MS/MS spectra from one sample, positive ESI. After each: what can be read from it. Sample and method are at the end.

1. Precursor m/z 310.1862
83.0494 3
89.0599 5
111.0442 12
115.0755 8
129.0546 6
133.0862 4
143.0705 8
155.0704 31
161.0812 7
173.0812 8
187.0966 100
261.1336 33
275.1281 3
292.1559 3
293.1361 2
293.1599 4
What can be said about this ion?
Likely formula C13H24O7 ([M+NH4]+, ion C13H28NO7+). Much of the strong signal is not assigned to this ion. tR 5.3 min.

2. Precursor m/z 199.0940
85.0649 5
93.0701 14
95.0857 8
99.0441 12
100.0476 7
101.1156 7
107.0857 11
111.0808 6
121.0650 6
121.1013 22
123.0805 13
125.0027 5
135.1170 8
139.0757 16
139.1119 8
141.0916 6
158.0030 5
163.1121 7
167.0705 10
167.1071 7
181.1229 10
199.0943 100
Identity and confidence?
Ion formula probably C8H16NaO4+. (p = 0.75). tR 5.4 min.
Peak formulas, by exact mass: 199.0943 C8H16NaO4+ (precursor); 141.0916 C8H13O2+ (loss of H3NaO2); 139.0757 C8H11O2+ (loss of H5NaO2); 123.0805 C8H11O+ (loss of H5NaO3); 121.0650 C8H9O+ (loss of H7NaO3); 111.0808 C7H11O+ (loss of CH5NaO3); 107.0857 C8H11+ (loss of H5NaO4); 99.0441 C5H7O2+; 95.0857 C7H11+; 93.0701 C7H9+; 85.0649 C5H9O+

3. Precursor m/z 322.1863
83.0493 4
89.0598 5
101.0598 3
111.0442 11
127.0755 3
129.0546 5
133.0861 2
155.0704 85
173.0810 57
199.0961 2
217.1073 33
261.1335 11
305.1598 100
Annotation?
Tentatively 1,4,7,10,13-pentaoxacyclononadecane-14,19-dione, O=C1CCCCC(=O)OCCOCCOCCOCCO1 (C14H24O7, [M+NH4]+). (p = 0.53). tR 5.6 min.
Ranked candidates for C14H24O7 [M+NH4]+: 1,4,7,10,13-pentaoxacyclononadecane-14,19-dione, O=C1CCCCC(=O)OCCOCCOCCOCCO1 (53%); none of these (47%)
Peak formulas, by exact mass: 305.1598 C14H25O7+ (loss of NH3); 261.1335 C12H21O6+ (loss of C2H7NO); 217.1073 C10H17O5+; 173.0810 C8H13O4+; 155.0704 C8H11O3+; 129.0546 C6H9O3+; 111.0442 C6H7O2+; 89.0598 C4H9O2+

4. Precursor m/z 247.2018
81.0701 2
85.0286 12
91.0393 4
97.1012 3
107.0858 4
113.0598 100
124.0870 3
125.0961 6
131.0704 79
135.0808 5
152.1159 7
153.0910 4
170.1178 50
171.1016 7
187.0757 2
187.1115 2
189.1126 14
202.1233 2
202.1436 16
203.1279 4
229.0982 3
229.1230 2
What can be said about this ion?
Ion formula probably C12H27N2O3+. Another ion of the same compound would help confirm this. (p = 0.58). tR 5.7 min.
Peak formulas, by exact mass: 202.1436 C10H20NO3+ (loss of C2H7N); 170.1178 C9H16NO2+ (loss of C3H11NO); 135.0808 C9H11O+; 131.0704 C6H11O3+; 125.0961 C8H13O+; 113.0598 C6H9O2+; 107.0858 C8H11+; 91.0393 C3H7O3+; 85.0286 C4H5O2+

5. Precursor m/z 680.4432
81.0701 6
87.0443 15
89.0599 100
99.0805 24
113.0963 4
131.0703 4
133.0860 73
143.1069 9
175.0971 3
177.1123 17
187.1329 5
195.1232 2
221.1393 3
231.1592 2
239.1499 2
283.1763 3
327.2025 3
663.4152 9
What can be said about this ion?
[M+NH4]+ of C30H62O15; a weak lead is OCCOCCOCCOCCOCCOCCOCCCCOCCOCCOCCOCCOCCOCCOCCO or something close to it. Class: Organooxygen compounds. (p = 0.52). tR 5.7 min.
Ranked candidates for C30H62O15 [M+NH4]+: CCOCCOCCOCCOCCOCCOCCOCCOCCOCCOCCOCCOCCOCCOCCO (30%); OCCOCCOCCOCCOCCOCCOCCCCOCCOCCOCCOCCOCCOCCOCCO (17%); none of these (53%)
Peak formulas, by exact mass: 663.4152 C30H63O15+ (loss of NH3); 187.1329 C10H19O3+; 177.1123 C8H17O4+; 143.1069 C8H15O2+; 133.0860 C6H13O3+; 99.0805 C6H11O+; 89.0599 C4H9O2+; 87.0443 C4H7O2+; 81.0701 C6H9+

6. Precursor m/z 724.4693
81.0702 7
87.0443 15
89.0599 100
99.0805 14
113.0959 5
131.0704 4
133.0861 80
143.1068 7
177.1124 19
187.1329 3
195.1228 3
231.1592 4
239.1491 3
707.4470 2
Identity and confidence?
Ion formula probably C32H70NO16+. (p = 0.59). tR 5.8 min.
Ranked candidates for C32H66O16 [M+NH4]+: OCCOCCOCCOCCOCCOCCOCCOCCCCOCCOCCOCCOCCOCCOCCOCCO (in silico) (11%); CCOCCOCCOCCOCCOCCOCCOCCOCCOCCOCCOCCOCCOCCOCCOCCO (4%); none of these (85%)
Peak formulas, by exact mass: 231.1592 C12H23O4+; 177.1124 C8H17O4+; 143.1068 C8H15O2+; 133.0861 C6H13O3+; 131.0704 C6H11O3+; 113.0959 C7H13O+; 99.0805 C6H11O+; 89.0599 C4H9O2+; 87.0443 C4H7O2+; 81.0702 C6H9+

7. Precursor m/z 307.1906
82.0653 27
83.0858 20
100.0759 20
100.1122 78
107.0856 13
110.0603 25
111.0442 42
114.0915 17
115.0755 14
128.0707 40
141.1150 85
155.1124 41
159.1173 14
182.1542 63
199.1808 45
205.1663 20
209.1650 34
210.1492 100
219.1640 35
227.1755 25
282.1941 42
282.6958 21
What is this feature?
Ion formula C18H27O4+; adduct and structure open. This scan alone may not settle the call. Much of the strong signal is not assigned to this ion. tR 5.5 min.

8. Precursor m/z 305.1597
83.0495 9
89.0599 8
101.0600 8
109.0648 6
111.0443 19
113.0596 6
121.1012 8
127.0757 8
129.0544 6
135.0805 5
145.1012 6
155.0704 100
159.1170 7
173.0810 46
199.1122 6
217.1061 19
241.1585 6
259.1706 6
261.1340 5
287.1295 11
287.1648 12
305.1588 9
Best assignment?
Likely formula C14H24O7 ([M+H]+, ion C14H25O7+). (p = 0.84). tR 5.6 min.
Ranked candidates: 1,4,7,10,13-pentaoxacyclononadecane-14,19-dione, O=C1CCCCC(=O)OCCOCCOCCOCCO1 as [M+H]+ (17%); bis[2-(2-hydroxyethoxy)ethyl] hexanedioate, O=C(CCCCC(=O)OCCOCCO)OCCOCCO as [M+H-H2O]+ (4%); none of these (79%)
Peak formulas, by exact mass: 305.1588 C14H25O7+ (precursor); 261.1340 C12H21O6+ (loss of C2H4O); 173.0810 C8H13O4+; 159.1170 C12H15+; 155.0704 C8H11O3+; 145.1012 C11H13+; 135.0805 C9H11O+; 129.0544 C6H9O3+; 127.0757 C7H11O2+; 121.1012 C9H13+; 113.0596 C6H9O2+; 111.0443 C6H7O2+; 109.0648 C7H9O+; 101.0600 C5H9O2+; 89.0599 C4H9O2+; 83.0495 C5H7O+

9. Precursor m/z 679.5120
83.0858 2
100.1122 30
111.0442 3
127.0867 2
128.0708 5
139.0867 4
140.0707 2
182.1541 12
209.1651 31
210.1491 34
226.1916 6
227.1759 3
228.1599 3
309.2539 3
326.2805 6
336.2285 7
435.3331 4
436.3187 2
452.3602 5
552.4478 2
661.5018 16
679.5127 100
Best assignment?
[M+H]+ of C36H66N6O6; a weak lead is O=C1CCCCC(=O)NCCCCCCNC(=O)CCCCC(=O)NCCCCCCNC(=O)CCCCC(=O)NCCCCCCN1 or something close to it. (p = 0.51). tR 5.4 min.
Ranked candidates for C36H66N6O6 [M+H]+: O=C1CCCCC(=O)NCCCCCCNC(=O)CCCCC(=O)NCCCCCCNC(=O)CCCCC(=O)NCCCCCCN1 (35%); none of these (65%)
Peak formulas, by exact mass: 679.5127 C36H67N6O6+ (precursor); 661.5018 C36H65N6O5+ (loss of H2O); 552.4478 C30H58N5O4+; 452.3602 C24H46N5O3+; 435.3331 C24H43N4O3+; 336.2285 C18H30N3O3+; 326.2805 C18H36N3O2+; 309.2539 C18H33N2O2+; 228.1599 C12H22NO3+; 227.1759 C12H23N2O2+; 226.1916 C12H24N3O+; 210.1491 C12H20NO2+; 209.1651 C12H21N2O+; 182.1541 C11H20NO+; 140.0707 C7H10NO2+; 139.0867 C7H11N2O+; 128.0708 C6H10NO2+; 127.0867 C6H11N2O+; 111.0442 C6H7O2+; 100.1122 C6H14N+; 83.0858 C6H11+

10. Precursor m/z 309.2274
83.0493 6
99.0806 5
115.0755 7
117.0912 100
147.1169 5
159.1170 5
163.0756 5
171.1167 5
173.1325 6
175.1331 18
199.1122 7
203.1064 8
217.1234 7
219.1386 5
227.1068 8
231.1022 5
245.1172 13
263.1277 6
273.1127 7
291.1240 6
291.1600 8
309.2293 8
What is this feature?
Likely formula C15H32O6 ([M+H]+, ion C15H33O6+). (p = 0.73). tR 5.5 min.
Ranked candidates for C15H32O6 [M+H]+: PPG (5), CC(O)COC(C)COC(C)COC(C)COC(C)CO (31%); CC(O)COC(C)COCC(C)OCC(C)OCC(C)O (11%); CCCOCC(O)COC(C)COC(C)COC(C)CO (4%); none of these (54%)
Peak formulas, by exact mass: 309.2293 C15H33O6+ (precursor); 175.1331 C9H19O3+; 159.1170 C12H15+; 147.1169 C11H15+; 117.0912 C6H13O2+; 115.0755 C6H11O2+; 99.0806 C6H11O+; 83.0493 C5H7O+

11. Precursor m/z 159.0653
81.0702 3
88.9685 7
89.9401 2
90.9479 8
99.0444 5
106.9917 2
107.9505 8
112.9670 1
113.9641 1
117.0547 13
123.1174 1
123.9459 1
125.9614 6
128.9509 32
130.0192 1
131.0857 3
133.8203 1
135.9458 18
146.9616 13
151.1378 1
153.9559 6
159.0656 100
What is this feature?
Likely inorganic or metal-containing ion. (p = 0.80). tR 5.3 min.

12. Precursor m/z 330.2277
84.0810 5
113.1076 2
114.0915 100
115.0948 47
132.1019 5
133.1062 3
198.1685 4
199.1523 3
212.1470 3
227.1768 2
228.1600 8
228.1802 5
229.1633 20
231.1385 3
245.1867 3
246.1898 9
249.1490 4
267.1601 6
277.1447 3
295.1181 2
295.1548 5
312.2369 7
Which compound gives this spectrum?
Ion formula probably C17H32NO5+. This scan alone may not settle the call. (p = 0.82). tR 5.7 min.
Ranked candidates for C17H28O5 [M+NH4]+: Arteether, CCOC1OC2OC3(C)CCC4C(C)CCC(C1C)C24OO3 (14%); none of these (86%)
Peak formulas, by exact mass: 267.1601 C15H23O4+ (loss of C2H9NO); 249.1490 C15H21O3+ (loss of C2H11NO2); 228.1600 C12H22NO3+; 132.1019 C6H14NO2+; 114.0915 C6H12NO+; 84.0810 C5H10N+

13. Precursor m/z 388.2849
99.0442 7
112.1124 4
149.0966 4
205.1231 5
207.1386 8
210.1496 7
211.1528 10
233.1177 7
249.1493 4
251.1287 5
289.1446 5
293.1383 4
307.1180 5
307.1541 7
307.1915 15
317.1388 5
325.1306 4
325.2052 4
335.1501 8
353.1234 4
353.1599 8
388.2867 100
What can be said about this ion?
By mass alone: 149.0966 C10H13O+, 112.1124 C7H14N+, 99.0442 C5H7O2+. tR 5.4 min.

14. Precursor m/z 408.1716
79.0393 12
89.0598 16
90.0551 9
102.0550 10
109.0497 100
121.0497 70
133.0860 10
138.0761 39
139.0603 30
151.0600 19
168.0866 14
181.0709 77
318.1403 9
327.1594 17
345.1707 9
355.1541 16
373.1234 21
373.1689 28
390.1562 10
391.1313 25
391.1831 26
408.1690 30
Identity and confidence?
By mass alone: 133.0860 C6H13O3+, 121.0497 C4H9O4+, 109.0497 C3H9O4+, 102.0550 C4H8NO2+, 90.0551 C3H8NO2+, 89.0598 C4H9O2+, 79.0393 C2H7O3+. Commonly read as 89.0598 (polyethylene glycol unit), though other structures fit. tR 5.5 min.

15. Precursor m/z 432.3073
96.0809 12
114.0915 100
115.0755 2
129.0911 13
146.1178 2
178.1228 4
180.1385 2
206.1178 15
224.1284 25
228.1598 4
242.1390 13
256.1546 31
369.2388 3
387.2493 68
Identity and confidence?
Likely formula C21H38N2O6 ([M+NH4]+, ion C21H42N3O6+). (p = 0.78). tR 5.5 min.
Peak formulas, by exact mass: 387.2493 C19H35N2O6+ (loss of C2H7N); 256.1546 C13H22NO4+; 242.1390 C12H20NO4+; 224.1284 C12H18NO3+; 206.1178 C12H16NO2+; 129.0911 C7H13O2+; 114.0915 C6H12NO+; 96.0809 C6H10N+

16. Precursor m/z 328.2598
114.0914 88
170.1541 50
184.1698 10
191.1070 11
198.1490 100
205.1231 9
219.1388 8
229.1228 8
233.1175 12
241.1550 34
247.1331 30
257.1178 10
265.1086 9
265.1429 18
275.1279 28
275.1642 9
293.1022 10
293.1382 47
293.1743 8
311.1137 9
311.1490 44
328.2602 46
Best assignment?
Likely formula C17H33N3O3 ([M+H]+, ion C17H34N3O3+). (p = 0.86). tR 5.5 min.
Peak formulas, by exact mass: 328.2602 C17H34N3O3+ (precursor); 241.1550 C12H21N2O3+ (loss of C5H13N); 198.1490 C11H20NO2+; 184.1698 C11H22NO+; 170.1541 C10H20NO+; 114.0914 C6H12NO+

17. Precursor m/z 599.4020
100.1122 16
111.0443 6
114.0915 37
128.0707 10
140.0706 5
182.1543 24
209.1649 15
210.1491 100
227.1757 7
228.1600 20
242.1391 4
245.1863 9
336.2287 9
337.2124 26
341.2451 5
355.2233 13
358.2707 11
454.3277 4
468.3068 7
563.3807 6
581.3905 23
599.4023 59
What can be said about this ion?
[M+H]+ of C30H54N4O8; a weak lead is O=C(O)CCCCCNC(=O)CCCCCNC(=O)CCCCCNC(=O)CCCCCNC(=O)CCCCC(=O)O or something close to it. Class: Fatty Acyls. (p = 0.52). tR 5.3 min.
Ranked candidates for C30H54N4O8 [M+H]+: O=C(O)CCCCCNC(=O)CCCCCNC(=O)CCCCCNC(=O)CCCCCNC(=O)CCCCC(=O)O (13%); none of these (87%)
Peak formulas, by exact mass: 599.4023 C30H55N4O8+ (precursor); 581.3905 C30H53N4O7+ (loss of H2O); 563.3807 C30H51N4O6+ (loss of 2 H2O); 468.3068 C24H42N3O6+; 358.2707 C18H36N3O4+; 355.2233 C18H31N2O5+; 341.2451 C18H33N2O4+; 337.2124 C18H29N2O4+; 336.2287 C18H30N3O3+; 245.1863 C12H25N2O3+; 242.1391 C12H20NO4+; 228.1600 C12H22NO3+; 227.1757 C12H23N2O2+; 210.1491 C12H20NO2+; 209.1649 C12H21N2O+; 182.1543 C11H20NO+; 140.0706 C7H10NO2+; 128.0707 C6H10NO2+; 114.0915 C6H12NO+; 111.0443 C6H7O2+; 100.1122 C6H14N+

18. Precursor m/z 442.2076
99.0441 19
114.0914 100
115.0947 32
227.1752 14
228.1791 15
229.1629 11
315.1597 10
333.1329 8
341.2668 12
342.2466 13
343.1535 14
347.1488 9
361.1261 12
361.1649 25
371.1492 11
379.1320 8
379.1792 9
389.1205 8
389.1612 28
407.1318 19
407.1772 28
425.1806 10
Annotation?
Ion formula C21H32NO9+; adduct and structure open. This scan alone may not settle the call. (p = 0.97). tR 5.3 min.
Peak formulas, by exact mass: 425.1806 C21H29O9+ (loss of NH3); 389.1612 C21H25O7+ (loss of 2 H2O + NH3); 371.1492 C21H23O6+ (loss of H9NO3); 361.1649 C20H25O6+ (loss of CH7NO3); 347.1488 C19H23O6+ (loss of C2H9NO3); 343.1535 C20H23O5+ (loss of CH9NO4); 333.1329 C18H21O6+; 315.1597 C19H23O4+; 99.0441 C5H7O2+

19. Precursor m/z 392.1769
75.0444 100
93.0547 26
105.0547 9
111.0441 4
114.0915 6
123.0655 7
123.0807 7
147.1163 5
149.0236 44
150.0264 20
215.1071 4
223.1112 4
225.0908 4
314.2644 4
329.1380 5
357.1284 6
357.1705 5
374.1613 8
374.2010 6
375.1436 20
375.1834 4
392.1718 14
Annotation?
Ion formula probably C13H30NO12+. (p = 0.55). tR 5.3 min.
Ranked candidates for C13H26O12 [M+NH4]+: COCOCOCOCOCOCOCOCOCOCOC(C)=O (22%); none of these (78%)
Peak formulas, by exact mass: 149.0236 C8H5O3+; 147.1163 C11H15+; 123.0807 C8H11O+; 123.0655 C4H11O4+; 111.0441 C6H7O2+; 105.0547 C4H9O3+; 93.0547 C3H9O3+; 75.0444 C3H7O2+

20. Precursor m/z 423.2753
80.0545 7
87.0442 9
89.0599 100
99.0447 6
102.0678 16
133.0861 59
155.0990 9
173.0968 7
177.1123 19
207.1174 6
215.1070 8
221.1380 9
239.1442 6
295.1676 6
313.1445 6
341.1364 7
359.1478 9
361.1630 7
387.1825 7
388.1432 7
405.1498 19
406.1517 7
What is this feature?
By mass alone: 133.0861 C6H13O3+, 99.0447 C5H7O2+, 89.0599 C4H9O2+, 87.0442 C4H7O2+. Commonly read as 133.0861 (polyethylene glycol unit), 89.0599 (polyethylene glycol unit), though other structures fit. Candidate ion formulas, none certain: C24H39O6+ (score 0.40, explains 56%). tR 5.3 min.

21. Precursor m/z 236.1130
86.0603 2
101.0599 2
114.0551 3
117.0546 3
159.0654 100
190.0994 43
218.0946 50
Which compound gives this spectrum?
[M+NH4]+ of C9H14O6, probably triacetin, CC(=O)OCC(COC(C)=O)OC(C)=O. (p = 0.71). tR 5.3 min.
Ranked candidates for C9H14O6 [M+NH4]+: triacetin, CC(=O)OCC(COC(C)=O)OC(C)=O (71%); 1,1-diacetyloxypropan-2-yl acetate, CC(=O)OC(C)C(OC(C)=O)OC(C)=O (10%); none of these (19%)
Peak formulas, by exact mass: 159.0654 C7H11O4+ (loss of C2H7NO2)

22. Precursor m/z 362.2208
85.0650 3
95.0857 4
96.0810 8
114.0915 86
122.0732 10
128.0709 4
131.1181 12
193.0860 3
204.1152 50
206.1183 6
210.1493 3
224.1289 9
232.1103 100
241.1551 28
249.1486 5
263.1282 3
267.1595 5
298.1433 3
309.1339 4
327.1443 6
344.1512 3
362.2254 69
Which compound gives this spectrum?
By mass alone: 131.1181 C6H15N2O+, 114.0915 C6H12NO+, 96.0810 C6H10N+. tR 5.4 min.

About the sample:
Source given for the study: environmental samples
Acquired on: Q Exactive
Material: reef water dissolved organic matter
Setting: coral reef
Project: Moorea2021 Diel PearlJam Recharge
